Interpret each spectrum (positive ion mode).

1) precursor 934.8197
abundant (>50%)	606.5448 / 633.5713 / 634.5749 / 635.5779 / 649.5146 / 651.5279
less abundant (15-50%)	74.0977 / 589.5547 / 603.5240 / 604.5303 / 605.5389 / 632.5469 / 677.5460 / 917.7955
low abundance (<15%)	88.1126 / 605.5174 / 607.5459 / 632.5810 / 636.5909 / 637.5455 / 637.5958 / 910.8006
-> Losses from the precursor: NH3 to 917.7955. Best ion formula, uncertain: C61H108NO5+. Class: Glycerolipids. Observed at 10.7 min.

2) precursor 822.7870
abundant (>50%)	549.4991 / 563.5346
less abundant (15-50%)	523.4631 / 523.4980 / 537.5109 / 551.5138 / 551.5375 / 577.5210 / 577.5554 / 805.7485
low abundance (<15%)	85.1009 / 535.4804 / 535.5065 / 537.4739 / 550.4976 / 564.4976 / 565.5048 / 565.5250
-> The ion is C52H104NO5+. Observed at 10.7 min.

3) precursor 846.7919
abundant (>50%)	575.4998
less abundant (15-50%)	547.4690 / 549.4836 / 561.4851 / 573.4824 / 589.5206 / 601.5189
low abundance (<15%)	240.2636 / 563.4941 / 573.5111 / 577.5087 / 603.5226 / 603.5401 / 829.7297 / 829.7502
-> Best ion formula, uncertain: C54H104NO5+. Observed at 10.7 min.

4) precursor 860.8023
abundant (>50%)	561.5204 / 563.5372 / 860.7993
less abundant (15-50%)	587.5342 / 589.5520 / 843.7739
low abundance (<15%)	537.5236 / 565.5468 / 573.4881 / 575.4985 / 577.5137 / 601.5128 / 603.5304
-> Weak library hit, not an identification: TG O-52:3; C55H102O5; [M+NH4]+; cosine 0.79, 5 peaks. Observed at 10.8 min.

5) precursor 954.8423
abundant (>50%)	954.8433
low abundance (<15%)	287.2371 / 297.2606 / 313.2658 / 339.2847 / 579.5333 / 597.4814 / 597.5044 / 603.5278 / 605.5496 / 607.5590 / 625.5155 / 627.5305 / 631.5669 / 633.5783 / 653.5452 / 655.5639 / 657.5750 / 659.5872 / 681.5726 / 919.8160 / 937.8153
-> Losses from the precursor: NH3 to 937.8153. Fragments: 655.5639 C43H75O4+, 633.5783 C41H77O4+, 625.5155 C41H69O4+, 605.5496 C39H73O4+. The ion is C61H112NO6+. Class: Glycerolipids. Observed at 10.8 min.

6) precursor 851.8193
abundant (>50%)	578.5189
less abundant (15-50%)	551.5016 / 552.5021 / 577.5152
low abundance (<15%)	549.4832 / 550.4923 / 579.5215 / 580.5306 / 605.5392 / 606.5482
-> Best ion formula, uncertain: C54H108NO5+. The selected precursor is its M+1 isotope peak. Observed at 10.9 min.

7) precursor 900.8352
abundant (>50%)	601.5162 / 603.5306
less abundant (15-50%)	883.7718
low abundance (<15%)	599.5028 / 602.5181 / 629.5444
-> Best ion formula, uncertain: C58H110NO5+. Another ion of the same compound would help confirm this. Observed at 11.0 min.

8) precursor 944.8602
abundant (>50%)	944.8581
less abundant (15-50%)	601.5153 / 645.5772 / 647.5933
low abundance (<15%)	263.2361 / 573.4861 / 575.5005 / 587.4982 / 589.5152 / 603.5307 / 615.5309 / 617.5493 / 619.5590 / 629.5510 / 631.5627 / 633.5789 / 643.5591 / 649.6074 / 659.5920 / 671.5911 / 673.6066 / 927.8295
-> The ion is C60H114NO6+. Class: Glycerolipids. Observed at 11.0 min.

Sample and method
Species: Homo sapiens
Study design: Study of how chronic exercise training and an acute exercise session affect metabolic risk factors and adipose tissue in overweight adults. Adipose tissue was sampled before and one hour after a 1 h exercise session. Pooled plasma, lipid standards and experiment pools serve as controls.
Treatment: before acute exercise
Material: subcutaneous adipose tissue
Method: QTOF positive mode
Data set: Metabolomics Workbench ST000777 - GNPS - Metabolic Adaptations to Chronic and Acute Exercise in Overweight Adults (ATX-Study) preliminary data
